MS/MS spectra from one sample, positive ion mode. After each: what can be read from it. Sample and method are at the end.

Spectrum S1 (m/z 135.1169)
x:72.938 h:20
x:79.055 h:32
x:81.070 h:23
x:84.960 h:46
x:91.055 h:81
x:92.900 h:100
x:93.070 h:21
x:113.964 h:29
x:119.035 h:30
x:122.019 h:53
Ion formula C10H15+; adduct and structure open. Some main peaks are unassigned, so the spectrum may be mixed. Observed at 0.2 min.

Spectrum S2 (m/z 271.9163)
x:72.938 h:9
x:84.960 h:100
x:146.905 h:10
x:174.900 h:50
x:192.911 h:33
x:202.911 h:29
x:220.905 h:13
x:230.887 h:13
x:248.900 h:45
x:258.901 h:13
Reads as inorganic or metal-containing ion. Confidence 0.80. Observed at 0.3 min.

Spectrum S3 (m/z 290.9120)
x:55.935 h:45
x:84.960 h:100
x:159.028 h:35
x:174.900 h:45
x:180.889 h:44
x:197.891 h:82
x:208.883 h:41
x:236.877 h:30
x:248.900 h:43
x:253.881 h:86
Reads as inorganic or metal-containing ion. Confidence 0.80. Observed at 0.3 min.

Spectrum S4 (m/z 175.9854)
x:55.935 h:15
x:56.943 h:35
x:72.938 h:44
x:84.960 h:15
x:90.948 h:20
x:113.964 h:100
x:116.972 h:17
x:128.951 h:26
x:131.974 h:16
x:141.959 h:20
Reads as inorganic or metal-containing ion. Confidence 0.80. Observed at 0.3 min.

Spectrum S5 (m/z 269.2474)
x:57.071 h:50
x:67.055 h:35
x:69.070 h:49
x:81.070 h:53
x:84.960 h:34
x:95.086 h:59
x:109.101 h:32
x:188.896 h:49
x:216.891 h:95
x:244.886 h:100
Ion formula C17H33O2+; adduct and structure open. Confidence 0.92. Observed at 0.7 min.
Peak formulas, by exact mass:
  57.071: C4H9+
  67.055: C5H7+
  69.070: C5H9+
  81.070: C6H9+ (C11H24O2 lost)
  95.086: C7H11+ (C10H22O2 lost)
  109.101: C8H13+ (C9H20O2 lost)

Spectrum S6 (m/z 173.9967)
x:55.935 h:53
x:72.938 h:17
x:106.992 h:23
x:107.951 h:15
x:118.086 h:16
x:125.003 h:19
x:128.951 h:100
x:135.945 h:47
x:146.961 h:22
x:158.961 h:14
Reads as inorganic or metal-containing ion. Confidence 0.80. Observed at 1.7 min.

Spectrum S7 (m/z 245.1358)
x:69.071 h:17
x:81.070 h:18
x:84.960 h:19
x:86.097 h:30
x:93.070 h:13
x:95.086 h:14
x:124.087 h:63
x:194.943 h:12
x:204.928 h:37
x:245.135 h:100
Small ions: 124.087 C6H10N3+, 95.086 C7H11+, 93.070 C7H9+, 86.097 C5H12N+, 81.070 C6H9+, 69.071 C5H9+. Formula: undetermined. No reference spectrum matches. Observed at 2.2 min.

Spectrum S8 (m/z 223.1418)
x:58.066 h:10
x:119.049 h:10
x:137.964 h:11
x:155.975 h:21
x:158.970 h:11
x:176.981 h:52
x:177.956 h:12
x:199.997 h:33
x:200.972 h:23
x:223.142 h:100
Small ions: 58.066 C3H8N+. Formula: undetermined. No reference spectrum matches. Observed at 2.2 min.

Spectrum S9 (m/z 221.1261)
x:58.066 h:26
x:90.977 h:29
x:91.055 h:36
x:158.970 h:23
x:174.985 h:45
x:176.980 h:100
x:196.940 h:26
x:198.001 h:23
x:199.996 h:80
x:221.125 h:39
Small ions: 58.066 C3H8N+. Formula: undetermined. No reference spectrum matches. Observed at 2.3 min.

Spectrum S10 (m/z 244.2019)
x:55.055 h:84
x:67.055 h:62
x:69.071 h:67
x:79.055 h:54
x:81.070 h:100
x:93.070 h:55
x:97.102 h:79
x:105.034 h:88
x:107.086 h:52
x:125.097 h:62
Small ions: 125.097 C8H13O+, 107.086 C8H11+, 97.102 C7H13+, 81.070 C6H9+, 69.071 C5H9+, 67.055 C5H7+, 55.055 C4H7+. Formula candidates: C12H26N3O2+ (83% of fragment height). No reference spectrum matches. Observed at 2.3 min.

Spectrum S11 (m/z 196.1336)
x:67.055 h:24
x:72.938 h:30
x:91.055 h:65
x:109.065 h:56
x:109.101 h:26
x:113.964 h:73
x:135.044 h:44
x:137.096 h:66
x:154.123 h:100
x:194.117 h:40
Best ion formula, uncertain: C11H18NO2+. This ion alone may not settle the call. Confidence 0.81. Observed at 2.4 min.
Peak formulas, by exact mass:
  67.055: C5H7+ (C6H11NO2 lost)
  91.055: C7H7+ (C4H11NO2 lost)
  109.065: C7H9O+ (C4H9NO lost)
  109.101: C8H13+ (C3H5NO2 lost)
  137.096: C9H13O+ (C2H5NO lost)
  154.123: C9H16NO+ (C2H2O lost)

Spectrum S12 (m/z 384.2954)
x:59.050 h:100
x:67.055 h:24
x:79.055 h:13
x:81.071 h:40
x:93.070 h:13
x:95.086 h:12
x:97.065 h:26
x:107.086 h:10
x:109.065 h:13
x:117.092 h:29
Small ions: 117.092 C6H13O2+, 109.065 C7H9O+, 107.086 C8H11+, 97.065 C6H9O+, 95.086 C7H11+, 93.070 C7H9+, 81.071 C6H9+, 79.055 C6H7+, 67.055 C5H7+, 59.050 C3H7O+. Formula: undetermined. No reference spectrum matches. Observed at 2.5 min.

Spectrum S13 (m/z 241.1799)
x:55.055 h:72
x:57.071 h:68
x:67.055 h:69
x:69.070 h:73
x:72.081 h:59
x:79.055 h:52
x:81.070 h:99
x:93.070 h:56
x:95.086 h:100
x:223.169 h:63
Likely formula C14H24O3 ([M+H]+, ion C14H25O3+). Confidence 0.86. Observed at 2.5 min.
Peak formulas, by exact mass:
  55.055: C4H7+ (C10H18O3 lost)
  57.071: C4H9+ (C10H16O3 lost)
  67.055: C5H7+ (C9H18O3 lost)
  69.070: C5H9+ (C9H16O3 lost)
  79.055: C6H7+ (C8H18O3 lost)
  81.070: C6H9+ (C8H16O3 lost)
  93.070: C7H9+ (C7H16O3 lost)
  95.086: C7H11+ (C7H14O3 lost)
  223.169: C14H23O2+ (H2O lost)

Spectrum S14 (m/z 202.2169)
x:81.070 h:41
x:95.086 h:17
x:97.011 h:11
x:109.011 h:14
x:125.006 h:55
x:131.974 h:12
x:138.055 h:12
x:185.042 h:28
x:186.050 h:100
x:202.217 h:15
Formula: undetermined. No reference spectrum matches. Observed at 2.5 min.

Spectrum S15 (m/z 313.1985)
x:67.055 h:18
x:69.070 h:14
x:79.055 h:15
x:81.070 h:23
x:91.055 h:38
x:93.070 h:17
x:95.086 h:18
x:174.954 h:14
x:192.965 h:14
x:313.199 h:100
Small ions: 95.086 C7H11+, 93.070 C7H9+, 91.055 C7H7+, 81.070 C6H9+, 79.055 C6H7+, 69.070 C5H9+, 67.055 C5H7+. Formula: undetermined. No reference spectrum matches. Observed at 2.6 min.

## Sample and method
Organism: Mus musculus
Acquired on: Q Exactive
Latitude and longitude as deposited: 35.19 N, 97.44 W
Extract: methanol-water (1:1)
Material: heart slices
Method: C8 column, positive mode, Q Exactive
Study: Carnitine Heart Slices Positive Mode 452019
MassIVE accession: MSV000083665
